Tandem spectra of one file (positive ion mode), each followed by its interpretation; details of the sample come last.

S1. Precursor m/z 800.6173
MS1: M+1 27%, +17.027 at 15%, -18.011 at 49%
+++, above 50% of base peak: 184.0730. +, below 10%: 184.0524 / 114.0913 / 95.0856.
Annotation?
Ion formula probably C45H87NO8P+. Retention 984 s. Energy setting: 30.
Peaks: 95.0856: C7H11+; 114.0913: C6H12NO+; 184.0730: C5H15NO4P+

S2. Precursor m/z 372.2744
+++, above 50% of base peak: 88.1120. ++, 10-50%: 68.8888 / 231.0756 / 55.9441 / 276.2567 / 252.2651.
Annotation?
Ion formula probably C20H38NO5+. The spectrum may be mixed. Retention 989 s. Energy setting: 30.

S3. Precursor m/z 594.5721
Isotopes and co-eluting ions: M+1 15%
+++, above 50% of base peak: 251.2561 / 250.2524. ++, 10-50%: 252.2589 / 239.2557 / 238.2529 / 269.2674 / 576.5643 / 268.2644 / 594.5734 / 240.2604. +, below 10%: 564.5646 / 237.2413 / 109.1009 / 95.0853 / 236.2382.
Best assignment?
Small ions: 109.1009 C8H13+, 95.0853 C7H11+. No confident formula. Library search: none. Retention 995 s. Energy setting: 30.

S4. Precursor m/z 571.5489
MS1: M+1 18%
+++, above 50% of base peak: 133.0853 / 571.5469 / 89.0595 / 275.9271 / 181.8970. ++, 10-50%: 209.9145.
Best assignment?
Ion formula probably C35H72NO4+. The selected precursor is its M+1 isotope peak. Retention 998 s. Energy setting: 30.

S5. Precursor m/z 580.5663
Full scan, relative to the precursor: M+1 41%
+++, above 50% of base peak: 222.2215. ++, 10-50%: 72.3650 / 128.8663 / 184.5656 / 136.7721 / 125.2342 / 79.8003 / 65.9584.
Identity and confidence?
The ion is C37H74NO3+. Some main peaks are unassigned, so the spectrum may be mixed. Retention 998 s. Energy setting: 30.

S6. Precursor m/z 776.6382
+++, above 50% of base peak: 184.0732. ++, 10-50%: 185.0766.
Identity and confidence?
Tentatively the lipid SM 38:1;O3 (C43H88N2O7P, [M]+). The selected precursor is its M+1 isotope peak. The spectrum may be mixed. Retention 998 s. Energy setting: 30.

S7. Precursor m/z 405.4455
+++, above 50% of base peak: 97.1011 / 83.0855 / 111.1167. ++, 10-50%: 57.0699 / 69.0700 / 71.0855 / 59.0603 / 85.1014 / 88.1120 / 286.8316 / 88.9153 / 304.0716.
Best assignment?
Small ions: 111.1167 C8H15+, 97.1011 C7H13+, 88.1120 C5H14N+, 85.1014 C6H13+, 83.0855 C6H11+, 71.0855 C5H11+, 69.0700 C5H9+, 59.0603 C2H7N2+, 57.0699 C4H9+. No confident formula. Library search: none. The spectrum may be mixed. Retention 998 s. Energy setting: 30.

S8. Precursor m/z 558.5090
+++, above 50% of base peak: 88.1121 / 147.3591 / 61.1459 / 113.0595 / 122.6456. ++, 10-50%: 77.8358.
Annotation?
Ion formula probably C33H68NO5+. A better scan would help confirm this. Some main peaks are unassigned, so the spectrum may be mixed. The spectrum may be mixed. Retention 1001 s. Energy setting: 30.

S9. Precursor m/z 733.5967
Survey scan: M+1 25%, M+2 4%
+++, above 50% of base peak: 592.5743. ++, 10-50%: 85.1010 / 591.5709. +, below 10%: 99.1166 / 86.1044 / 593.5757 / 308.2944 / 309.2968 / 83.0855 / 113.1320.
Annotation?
Ion formula probably C43H82NaO7+. This ion alone may not settle the call. Retention 1006 s. Energy setting: 30.

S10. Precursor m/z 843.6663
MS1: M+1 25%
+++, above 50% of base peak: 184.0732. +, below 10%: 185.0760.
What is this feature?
Likely the lipid PC 40:2 (C48H92NO8P, [M+H]+). The selected precursor is its M+1 isotope peak. Retention 1006 s. Energy setting: 30.

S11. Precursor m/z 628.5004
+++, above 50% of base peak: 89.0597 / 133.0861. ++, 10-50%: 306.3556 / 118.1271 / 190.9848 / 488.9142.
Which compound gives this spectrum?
Ion formula probably C32H70NO10+. A better scan would help confirm this. Retention 1012 s. Energy setting: 30.
Peaks: 89.0597: C4H9O2+; 133.0861: C6H13O3+
Possible structures for C32H66O10 [M+NH4]+ (probability): 0.18 CCCCCCCCCCCCCCOCCOCCOCCOCCOCCOCCOCCOCCOCCO; 0.04 CCCCCCCCOCCOCCOCCOCCOCCOCCOCCOCCOCCOCCCCCC; 0.03 CCCCCCCOCCOCCOCCOCCOCCOCCOCCOCCOCCOCCCCCCC; 0.75 something else

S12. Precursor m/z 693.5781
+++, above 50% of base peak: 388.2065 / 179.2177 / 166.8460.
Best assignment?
Ion formula probably C41H77N2O6+. This ion alone may not settle the call. Some main peaks are unassigned, so the spectrum may be mixed. Retention 1012 s. Energy setting: 30.

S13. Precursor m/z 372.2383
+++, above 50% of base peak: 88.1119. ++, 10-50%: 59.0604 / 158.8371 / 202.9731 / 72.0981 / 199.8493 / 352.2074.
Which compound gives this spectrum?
Small ions: 88.1119 C5H14N+, 59.0604 C2H7N2+. No confident formula. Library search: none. The spectrum may be mixed. Retention 1015 s. Energy setting: 30.

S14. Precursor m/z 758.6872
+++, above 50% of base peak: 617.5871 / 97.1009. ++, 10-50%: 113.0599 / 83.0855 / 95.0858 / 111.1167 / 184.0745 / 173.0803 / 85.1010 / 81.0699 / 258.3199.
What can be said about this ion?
Tentative formulas, best first: C45H92NO7+ (69% of fragment height). If C45H92NO7+: main product ions: 173.0803 C8H13O4+, 113.0599 C6H9O2+, 111.1167 C8H15+, 97.1009 C7H13+, 95.0858 C7H11+, 85.1010 C6H13+, 83.0855 C6H11+, 81.0699 C6H9+. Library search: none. The spectrum may be mixed. Retention 1016 s. Energy setting: 30.

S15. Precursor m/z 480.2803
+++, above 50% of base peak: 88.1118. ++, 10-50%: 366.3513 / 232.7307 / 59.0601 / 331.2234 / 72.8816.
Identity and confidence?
Small ions: 88.1118 C5H14N+, 59.0601 C2H7N2+. No confident formula. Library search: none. The spectrum may be mixed. Retention 1026 s. Energy setting: 30.

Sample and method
Species: Caenorhabditis elegans
MS platform: Thermo Orbitrap ID-X Tribrid
Study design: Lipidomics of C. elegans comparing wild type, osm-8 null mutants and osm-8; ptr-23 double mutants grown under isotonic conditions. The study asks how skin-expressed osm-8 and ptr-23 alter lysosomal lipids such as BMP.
Sample metadata: method: positive mode lipidomics, C18; medium: NGM plates with OP50, 51 mM NaCl; genotype: osm-8(dr170) ptr-23(dr180) double mutant; material: whole worms (day 1 adults); time: day 1 adult
Data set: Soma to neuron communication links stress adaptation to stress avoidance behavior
